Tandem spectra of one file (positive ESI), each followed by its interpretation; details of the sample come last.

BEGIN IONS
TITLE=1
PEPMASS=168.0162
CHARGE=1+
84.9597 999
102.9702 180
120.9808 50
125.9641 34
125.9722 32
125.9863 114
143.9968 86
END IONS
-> Reads as inorganic or metal-containing ion. Eluted at 723 s.

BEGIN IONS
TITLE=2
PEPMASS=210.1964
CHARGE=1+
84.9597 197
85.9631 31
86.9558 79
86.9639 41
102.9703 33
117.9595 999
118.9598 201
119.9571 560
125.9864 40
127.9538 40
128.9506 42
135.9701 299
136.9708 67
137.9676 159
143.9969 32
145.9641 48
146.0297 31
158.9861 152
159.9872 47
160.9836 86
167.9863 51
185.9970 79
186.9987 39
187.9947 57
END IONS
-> Tentative composition C12H24N3+. This scan alone may not settle the call. Some main peaks are unassigned, so the spectrum may be mixed. Eluted at 722 s.

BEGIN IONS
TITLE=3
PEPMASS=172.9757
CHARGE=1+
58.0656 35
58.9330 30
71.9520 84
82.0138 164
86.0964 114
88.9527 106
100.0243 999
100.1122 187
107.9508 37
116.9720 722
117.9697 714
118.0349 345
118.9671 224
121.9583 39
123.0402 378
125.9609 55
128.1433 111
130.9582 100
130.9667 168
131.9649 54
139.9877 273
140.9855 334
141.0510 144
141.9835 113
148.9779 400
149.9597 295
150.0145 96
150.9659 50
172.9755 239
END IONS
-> No formula scored well. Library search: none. Eluted at 726 s.

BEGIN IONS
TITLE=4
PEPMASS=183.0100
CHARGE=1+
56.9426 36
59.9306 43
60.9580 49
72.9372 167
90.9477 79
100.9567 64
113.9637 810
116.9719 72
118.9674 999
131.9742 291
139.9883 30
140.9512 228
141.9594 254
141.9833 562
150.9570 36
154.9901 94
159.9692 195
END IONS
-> Reads as inorganic or metal-containing ion. Eluted at 747 s.

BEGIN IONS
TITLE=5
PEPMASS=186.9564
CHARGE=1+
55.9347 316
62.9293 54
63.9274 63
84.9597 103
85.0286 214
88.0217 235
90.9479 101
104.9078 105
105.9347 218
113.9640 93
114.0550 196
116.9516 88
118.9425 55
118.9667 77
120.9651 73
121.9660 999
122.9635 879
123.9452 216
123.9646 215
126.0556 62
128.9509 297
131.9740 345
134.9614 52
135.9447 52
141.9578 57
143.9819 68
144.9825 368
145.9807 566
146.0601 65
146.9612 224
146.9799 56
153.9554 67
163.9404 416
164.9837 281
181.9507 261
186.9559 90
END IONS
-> Reads as inorganic or metal-containing ion. Eluted at 744 s.

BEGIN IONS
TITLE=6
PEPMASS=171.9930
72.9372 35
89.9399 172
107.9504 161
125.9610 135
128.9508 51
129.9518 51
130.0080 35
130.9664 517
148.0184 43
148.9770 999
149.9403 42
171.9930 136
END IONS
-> Reads as inorganic or metal-containing ion. Eluted at 756 s.

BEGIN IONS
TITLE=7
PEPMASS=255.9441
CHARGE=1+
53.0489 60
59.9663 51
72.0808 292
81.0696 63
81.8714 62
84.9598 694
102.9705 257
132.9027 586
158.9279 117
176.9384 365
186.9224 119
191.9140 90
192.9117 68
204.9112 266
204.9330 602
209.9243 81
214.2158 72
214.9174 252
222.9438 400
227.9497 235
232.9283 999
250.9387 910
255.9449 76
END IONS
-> Reads as inorganic or metal-containing ion. Eluted at 726 s.

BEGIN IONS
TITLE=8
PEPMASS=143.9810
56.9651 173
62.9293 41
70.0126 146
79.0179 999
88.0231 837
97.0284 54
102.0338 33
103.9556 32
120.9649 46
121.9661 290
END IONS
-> No formula scored well. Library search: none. Eluted at 724 s.

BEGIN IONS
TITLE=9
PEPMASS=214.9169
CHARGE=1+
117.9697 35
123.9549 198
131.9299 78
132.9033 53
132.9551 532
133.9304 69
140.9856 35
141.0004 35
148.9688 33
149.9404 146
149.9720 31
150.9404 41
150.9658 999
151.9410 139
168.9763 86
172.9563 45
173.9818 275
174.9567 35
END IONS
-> Reads as inorganic or metal-containing ion. Eluted at 729 s.

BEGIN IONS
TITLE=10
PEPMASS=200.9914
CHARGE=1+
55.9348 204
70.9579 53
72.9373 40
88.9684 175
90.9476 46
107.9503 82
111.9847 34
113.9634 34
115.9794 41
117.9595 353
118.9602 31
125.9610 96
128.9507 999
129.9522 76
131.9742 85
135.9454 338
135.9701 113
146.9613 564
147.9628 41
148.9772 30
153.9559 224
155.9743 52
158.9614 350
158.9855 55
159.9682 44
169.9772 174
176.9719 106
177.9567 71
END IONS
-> Reads as inorganic or metal-containing ion. Eluted at 755 s.

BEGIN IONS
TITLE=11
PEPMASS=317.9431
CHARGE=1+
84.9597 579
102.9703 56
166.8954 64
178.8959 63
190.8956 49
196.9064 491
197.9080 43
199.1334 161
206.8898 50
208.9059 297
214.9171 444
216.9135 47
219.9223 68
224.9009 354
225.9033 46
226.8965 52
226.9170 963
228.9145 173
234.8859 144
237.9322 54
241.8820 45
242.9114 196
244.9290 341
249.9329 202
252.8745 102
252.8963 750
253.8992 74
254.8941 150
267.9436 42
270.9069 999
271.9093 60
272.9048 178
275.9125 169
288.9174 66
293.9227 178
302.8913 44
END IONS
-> Reads as inorganic or metal-containing ion. Eluted at 723 s.

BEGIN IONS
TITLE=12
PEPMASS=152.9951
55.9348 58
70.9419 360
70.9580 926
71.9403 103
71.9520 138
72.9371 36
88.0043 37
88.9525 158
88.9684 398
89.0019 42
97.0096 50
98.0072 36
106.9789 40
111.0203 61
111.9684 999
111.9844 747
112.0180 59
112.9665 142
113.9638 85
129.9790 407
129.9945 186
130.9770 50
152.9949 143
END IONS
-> Reads as inorganic or metal-containing ion. Eluted at 752 s.

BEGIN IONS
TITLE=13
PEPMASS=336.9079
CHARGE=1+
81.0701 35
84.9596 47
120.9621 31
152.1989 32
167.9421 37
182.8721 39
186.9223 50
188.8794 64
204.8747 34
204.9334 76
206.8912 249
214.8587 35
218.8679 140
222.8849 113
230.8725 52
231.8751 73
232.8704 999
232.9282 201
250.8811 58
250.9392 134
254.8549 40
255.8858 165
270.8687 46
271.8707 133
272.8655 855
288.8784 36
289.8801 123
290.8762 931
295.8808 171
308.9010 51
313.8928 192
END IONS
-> Reads as inorganic or metal-containing ion. Eluted at 723 s.

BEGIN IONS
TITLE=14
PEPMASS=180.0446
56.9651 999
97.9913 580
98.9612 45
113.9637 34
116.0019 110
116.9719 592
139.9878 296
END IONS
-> Likely calcium adduct ion: CaC6H10N3O+. This scan alone may not settle the call. Eluted at 731 s.

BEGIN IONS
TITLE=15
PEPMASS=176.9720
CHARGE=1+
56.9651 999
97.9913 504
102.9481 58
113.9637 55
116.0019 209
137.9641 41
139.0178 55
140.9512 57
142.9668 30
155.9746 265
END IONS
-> Reads as inorganic or metal-containing ion. Eluted at 739 s.

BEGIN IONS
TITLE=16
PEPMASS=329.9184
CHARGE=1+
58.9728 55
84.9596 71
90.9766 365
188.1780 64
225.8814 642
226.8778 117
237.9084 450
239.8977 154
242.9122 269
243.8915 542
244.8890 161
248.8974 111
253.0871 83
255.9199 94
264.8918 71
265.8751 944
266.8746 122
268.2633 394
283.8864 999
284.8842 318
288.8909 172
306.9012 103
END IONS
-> Reads as inorganic or metal-containing ion. Eluted at 725 s.

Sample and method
Species named by the depositors: Mammalia
Instrument: Q Exactive
Method: LC-MS/MS, Q Exactive, DDA
Extract: 50% methanol
Material: in vitro digested food
Dataset: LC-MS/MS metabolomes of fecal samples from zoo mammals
